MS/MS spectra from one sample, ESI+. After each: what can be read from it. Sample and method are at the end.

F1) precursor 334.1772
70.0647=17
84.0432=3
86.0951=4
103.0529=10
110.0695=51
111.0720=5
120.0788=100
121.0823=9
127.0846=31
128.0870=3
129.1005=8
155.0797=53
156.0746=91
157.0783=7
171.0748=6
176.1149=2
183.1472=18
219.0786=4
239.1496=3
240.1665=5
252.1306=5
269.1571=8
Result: Ion formula probably C16H29ClNO4+. This scan alone may not settle the call. Some main peaks are unassigned, so the spectrum may be mixed. It comes off at 3.5 min.

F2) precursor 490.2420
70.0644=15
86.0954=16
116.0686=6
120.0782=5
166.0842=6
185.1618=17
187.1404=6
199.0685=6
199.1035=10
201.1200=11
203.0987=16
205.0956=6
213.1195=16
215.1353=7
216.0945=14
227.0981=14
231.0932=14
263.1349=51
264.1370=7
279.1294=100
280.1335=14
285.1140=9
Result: Ion formula probably C28H30F2N5O+. (p = 0.55). It comes off at 3.5 min.
Peaks: m/z 70.0644 C4H8N+; m/z 199.0685 C9H9F2N2O+; m/z 199.1035 C10H13F2N2+; m/z 201.1200 C10H15F2N2+; m/z 213.1195 C11H15F2N2+; m/z 215.1353 C11H17F2N2+; m/z 216.0945 C9H12F2N3O+; m/z 231.0932 C13H12FN2O+; m/z 263.1349 C15H17F2N2+

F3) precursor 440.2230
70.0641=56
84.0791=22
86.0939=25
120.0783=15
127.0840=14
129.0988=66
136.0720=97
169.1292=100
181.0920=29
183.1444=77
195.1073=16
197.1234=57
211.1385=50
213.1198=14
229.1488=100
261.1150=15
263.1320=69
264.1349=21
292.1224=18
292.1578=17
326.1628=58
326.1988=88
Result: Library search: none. Formula: undetermined. Fragments with one fitting formula: 70.0641 C4H8N+. It comes off at 3.8 min.

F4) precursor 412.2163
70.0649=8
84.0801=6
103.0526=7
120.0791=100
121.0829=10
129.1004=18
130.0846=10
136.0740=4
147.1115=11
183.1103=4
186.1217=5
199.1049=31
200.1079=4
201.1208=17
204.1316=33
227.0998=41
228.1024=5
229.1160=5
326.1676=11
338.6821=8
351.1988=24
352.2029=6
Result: Ion formula probably C17H34NO10+. This scan alone may not settle the call. It comes off at 3.9 min.

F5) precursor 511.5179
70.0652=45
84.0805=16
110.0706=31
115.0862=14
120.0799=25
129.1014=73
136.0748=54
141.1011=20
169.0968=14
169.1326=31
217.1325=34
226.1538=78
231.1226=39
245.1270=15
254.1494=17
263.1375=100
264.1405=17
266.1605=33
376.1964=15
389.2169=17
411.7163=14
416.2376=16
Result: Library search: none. Formula: undetermined. Fragments with one fitting formula: 115.0862 C5H11N2O+, 110.0706 C5H8N3+, 84.0805 C5H10N+, 70.0652 C4H8N+. It comes off at 3.9 min.

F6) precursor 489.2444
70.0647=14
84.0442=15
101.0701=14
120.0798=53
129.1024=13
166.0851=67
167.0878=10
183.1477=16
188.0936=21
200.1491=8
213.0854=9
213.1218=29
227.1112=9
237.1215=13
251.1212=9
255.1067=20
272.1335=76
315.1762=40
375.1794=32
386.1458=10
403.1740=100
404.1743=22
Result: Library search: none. Formula: undetermined. Fragments with one fitting formula: 101.0701 C4H9N2O+, 84.0442 C4H6NO+, 70.0647 C4H8N+. It comes off at 3.9 min.

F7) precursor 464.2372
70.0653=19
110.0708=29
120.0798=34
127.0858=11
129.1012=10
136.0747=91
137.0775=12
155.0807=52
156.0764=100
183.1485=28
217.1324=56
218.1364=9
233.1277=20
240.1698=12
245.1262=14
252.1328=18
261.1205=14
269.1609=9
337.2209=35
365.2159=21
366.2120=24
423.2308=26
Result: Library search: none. Formula: undetermined. Fragments with one fitting formula: 156.0764 C6H10N3O2+, 110.0708 C5H8N3+, 70.0653 C4H8N+. It comes off at 3.9 min.

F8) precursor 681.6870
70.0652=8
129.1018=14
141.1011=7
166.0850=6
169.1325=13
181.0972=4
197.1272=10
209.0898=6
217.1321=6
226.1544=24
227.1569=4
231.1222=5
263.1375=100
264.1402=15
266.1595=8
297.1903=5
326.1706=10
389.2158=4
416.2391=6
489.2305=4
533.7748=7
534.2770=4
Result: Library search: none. Tentative formulas, best first: C43H89N2O3+, score 0.17. Fragments with one fitting formula: 70.0652 C4H8N+. It comes off at 3.9 min.

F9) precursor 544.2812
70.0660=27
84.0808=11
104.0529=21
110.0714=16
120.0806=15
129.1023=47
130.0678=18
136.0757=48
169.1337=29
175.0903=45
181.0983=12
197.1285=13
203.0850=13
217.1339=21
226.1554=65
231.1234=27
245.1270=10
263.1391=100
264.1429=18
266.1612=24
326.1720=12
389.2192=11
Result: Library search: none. Formula: undetermined. Fragments with one fitting formula: 84.0808 C5H10N+, 70.0660 C4H8N+. It comes off at 3.9 min.

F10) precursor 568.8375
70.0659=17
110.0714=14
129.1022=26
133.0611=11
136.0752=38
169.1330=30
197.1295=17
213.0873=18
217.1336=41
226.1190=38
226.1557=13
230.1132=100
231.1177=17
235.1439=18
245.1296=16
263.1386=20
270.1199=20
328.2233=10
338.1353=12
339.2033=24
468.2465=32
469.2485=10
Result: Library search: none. Formula: undetermined. Fragments with one fitting formula: 70.0659 C4H8N+. It comes off at 3.9 min.

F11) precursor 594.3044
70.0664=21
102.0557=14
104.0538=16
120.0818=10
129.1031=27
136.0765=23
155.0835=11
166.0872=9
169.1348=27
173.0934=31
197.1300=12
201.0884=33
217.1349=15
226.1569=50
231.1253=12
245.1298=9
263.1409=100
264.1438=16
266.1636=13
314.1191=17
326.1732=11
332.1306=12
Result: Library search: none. Formula: undetermined. Fragments with one fitting formula: 166.0872 C9H12NO2+, 136.0765 C8H10NO+, 129.1031 C6H13N2O+, 102.0557 C4H8NO2+. It comes off at 3.9 min.

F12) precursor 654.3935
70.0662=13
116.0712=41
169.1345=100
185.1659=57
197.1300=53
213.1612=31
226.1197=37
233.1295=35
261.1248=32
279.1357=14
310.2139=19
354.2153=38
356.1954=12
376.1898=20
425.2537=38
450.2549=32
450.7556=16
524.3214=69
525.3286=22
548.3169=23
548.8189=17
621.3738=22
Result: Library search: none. Formula: undetermined. Fragments with one fitting formula: 169.1345 C9H17N2O+, 116.0712 C5H10NO2+. It comes off at 3.9 min.

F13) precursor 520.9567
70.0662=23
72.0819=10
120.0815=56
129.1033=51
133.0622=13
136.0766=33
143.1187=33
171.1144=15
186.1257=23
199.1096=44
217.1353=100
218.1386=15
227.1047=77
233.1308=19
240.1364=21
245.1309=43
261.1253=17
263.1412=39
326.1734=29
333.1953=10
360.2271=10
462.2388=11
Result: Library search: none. Formula: undetermined. Fragments with one fitting formula: 143.1187 C7H15N2O+, 136.0766 C8H10NO+. It comes off at 4.0 min.

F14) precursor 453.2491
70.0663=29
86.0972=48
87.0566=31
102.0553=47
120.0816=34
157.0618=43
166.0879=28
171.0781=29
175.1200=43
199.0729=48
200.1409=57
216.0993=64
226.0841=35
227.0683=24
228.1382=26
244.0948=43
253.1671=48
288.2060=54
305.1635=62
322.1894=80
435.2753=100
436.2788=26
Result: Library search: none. Formula: undetermined. Fragments with one fitting formula: 102.0553 C4H8NO2+, 86.0972 C5H12N+. It comes off at 4.0 min.

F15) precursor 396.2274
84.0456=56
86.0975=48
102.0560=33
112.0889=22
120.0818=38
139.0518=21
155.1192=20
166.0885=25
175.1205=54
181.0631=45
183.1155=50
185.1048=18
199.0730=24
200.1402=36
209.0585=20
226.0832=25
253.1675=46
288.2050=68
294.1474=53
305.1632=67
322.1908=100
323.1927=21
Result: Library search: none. Formula: undetermined. Mass differences fit C3H9NO2 to 305.1632. It comes off at 4.0 min.

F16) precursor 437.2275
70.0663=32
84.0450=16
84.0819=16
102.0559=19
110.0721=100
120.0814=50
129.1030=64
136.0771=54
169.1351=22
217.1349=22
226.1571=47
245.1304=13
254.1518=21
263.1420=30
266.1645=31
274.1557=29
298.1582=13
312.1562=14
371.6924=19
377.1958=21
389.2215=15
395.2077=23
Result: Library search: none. Formula: undetermined. Fragments with one fitting formula: 129.1030 C6H13N2O+, 102.0559 C4H8NO2+, 84.0450 C4H6NO+. It comes off at 4.0 min.

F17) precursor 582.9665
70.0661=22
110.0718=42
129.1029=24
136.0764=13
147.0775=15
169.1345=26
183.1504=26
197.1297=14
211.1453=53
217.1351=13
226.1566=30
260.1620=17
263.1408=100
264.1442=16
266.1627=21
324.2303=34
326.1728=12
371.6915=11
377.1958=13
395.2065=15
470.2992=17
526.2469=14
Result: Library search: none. Formula: undetermined. Fragments with one fitting formula: 169.1345 C9H17N2O+, 136.0764 C8H10NO+, 129.1029 C6H13N2O+. It comes off at 4.0 min.

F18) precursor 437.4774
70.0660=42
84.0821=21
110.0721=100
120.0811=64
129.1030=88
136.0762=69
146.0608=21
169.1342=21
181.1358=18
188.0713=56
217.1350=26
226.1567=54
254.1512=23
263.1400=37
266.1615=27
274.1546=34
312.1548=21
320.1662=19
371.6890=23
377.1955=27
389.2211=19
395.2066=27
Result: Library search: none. Formula: undetermined. Fragments with one fitting formula: 169.1342 C9H17N2O+, 136.0762 C8H10NO+, 129.1030 C6H13N2O+, 70.0660 C4H8N+. It comes off at 4.0 min.

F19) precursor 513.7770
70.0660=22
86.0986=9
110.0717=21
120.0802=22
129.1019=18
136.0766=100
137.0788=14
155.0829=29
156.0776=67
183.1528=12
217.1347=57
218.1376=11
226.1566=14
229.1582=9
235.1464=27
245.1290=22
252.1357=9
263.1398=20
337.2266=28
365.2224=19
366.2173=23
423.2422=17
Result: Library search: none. Formula: undetermined. Fragments with one fitting formula: 136.0766 C8H10NO+, 70.0660 C4H8N+. It comes off at 4.1 min.

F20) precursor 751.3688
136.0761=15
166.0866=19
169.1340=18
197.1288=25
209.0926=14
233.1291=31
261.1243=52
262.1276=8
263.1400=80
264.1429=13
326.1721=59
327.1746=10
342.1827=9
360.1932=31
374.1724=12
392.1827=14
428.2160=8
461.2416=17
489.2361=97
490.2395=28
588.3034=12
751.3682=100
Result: [M+H]+ of C38H50N6O10; probably CC(C)C(NC(=O)C1CCCN1C(=O)C(N)Cc1ccc(O)cc1)C(=O)NC(CCC(=O)O)C(=O)N1CCCC1C(=O)NC(Cc1ccccc1)C(=O)O or a near isomer. Likely class: Carboxylic acids and derivatives. (p = 0.78). It comes off at 4.1 min.
Peaks: m/z 136.0761 C8H10NO+; m/z 166.0866 C9H12NO2+; m/z 169.1340 C9H17N2O+; m/z 197.1288 C10H17N2O2+; m/z 209.0926 C10H13N2O3+; m/z 233.1291 C13H17N2O2+; m/z 261.1243 C14H17N2O3+; m/z 263.1400 C14H19N2O3+; m/z 326.1721 C15H24N3O5+; m/z 392.1827 C19H26N3O6+; m/z 751.3682 C38H51N6O10+ precursor
Possible structures for C38H50N6O10 [M+H]+ (probability): CC(C)C(NC(=O)C1CCCN1C(=O)C(N)Cc1ccc(O)cc1)C(=O)NC(CCC(=O)O)C(=O)N1CCCC1C(=O)NC(Cc1ccccc1)C(=O)O: 78%; none of these: 22%

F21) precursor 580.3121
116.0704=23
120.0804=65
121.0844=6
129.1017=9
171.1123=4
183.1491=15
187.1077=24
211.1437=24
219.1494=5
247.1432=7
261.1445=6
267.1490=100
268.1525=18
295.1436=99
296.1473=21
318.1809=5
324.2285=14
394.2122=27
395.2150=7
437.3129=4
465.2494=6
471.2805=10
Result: [M+H]+ of C31H41N5O6; probably CC(NC(=O)C(NC(=O)C(Cc1ccccc1)NC(=O)C(N)Cc1ccccc1)C(C)C)C(=O)N1CCCC1C(=O)O or a near isomer. Likely class: Polypeptides. (p = 0.76). It comes off at 4.1 min.
Peaks: m/z 116.0704 C5H10NO2+; m/z 129.1017 C6H13N2O+; m/z 171.1123 C8H15N2O2+; m/z 183.1491 C10H19N2O+; m/z 187.1077 C8H15N2O3+; m/z 211.1437 C11H19N2O2+; m/z 219.1494 C13H19N2O+; m/z 247.1432 C14H19N2O2+; m/z 261.1445 C11H21N2O5+; m/z 267.1490 C17H19N2O+; m/z 295.1436 C18H19N2O2+; m/z 318.1809 C17H24N3O3+; m/z 324.2285 C17H30N3O3+; m/z 394.2122 C23H28N3O3+ (C8H14N2O3 lost); m/z 465.2494 C26H33N4O4+ (C5H9NO2 lost)
Possible structures for C31H41N5O6 [M+H]+ (probability): CC(NC(=O)C(NC(=O)C(Cc1ccccc1)NC(=O)C(N)Cc1ccccc1)C(C)C)C(=O)N1CCCC1C(=O)O: 76%; none of these: 24%

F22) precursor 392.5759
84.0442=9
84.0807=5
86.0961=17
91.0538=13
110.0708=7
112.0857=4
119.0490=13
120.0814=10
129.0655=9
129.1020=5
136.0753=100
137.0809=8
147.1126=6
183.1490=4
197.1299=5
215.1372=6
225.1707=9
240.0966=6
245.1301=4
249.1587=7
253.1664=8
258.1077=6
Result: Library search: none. Formula: undetermined. Fragments with one fitting formula: 147.1126 C6H15N2O2+, 129.0655 C5H9N2O2+, 110.0708 C5H8N3+, 91.0538 C7H7+, 86.0961 C5H12N+, 84.0442 C4H6NO+. It comes off at 4.1 min.

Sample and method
Source given for the study: food metagenome
Mass spectrometer: maXis
Preparation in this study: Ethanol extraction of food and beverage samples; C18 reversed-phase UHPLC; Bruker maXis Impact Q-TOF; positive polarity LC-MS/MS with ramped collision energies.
Material: food and beverage
Extract: ethanol
Method: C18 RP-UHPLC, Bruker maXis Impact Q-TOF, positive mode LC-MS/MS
Dataset: Global Foodomics dataset 3500
Tags: food
